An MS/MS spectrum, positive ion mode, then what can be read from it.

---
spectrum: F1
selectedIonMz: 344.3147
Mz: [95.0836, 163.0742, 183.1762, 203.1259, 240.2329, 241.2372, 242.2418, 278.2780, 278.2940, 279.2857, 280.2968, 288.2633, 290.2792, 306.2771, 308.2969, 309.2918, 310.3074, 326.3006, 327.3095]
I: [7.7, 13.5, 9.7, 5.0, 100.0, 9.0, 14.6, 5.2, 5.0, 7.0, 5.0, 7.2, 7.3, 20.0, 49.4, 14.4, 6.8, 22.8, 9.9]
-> Likely formula C20H41NO3 ([M+H]+, ion C20H42NO3+). This scan alone may not settle the call. (p = 0.76). Retention time: 332 s.
Peaks: 308.2969: C20H38NO+ (loss of 2 H2O); 240.2329: C15H30NO+

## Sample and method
Organism: Homo sapiens
Mass spectrometer: maXis
Preparation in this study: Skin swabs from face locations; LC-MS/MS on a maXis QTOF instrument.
Material: facial skin swab
Time: day 14, 0 hours after use
Treatment: Colgate facial cleanser
Study: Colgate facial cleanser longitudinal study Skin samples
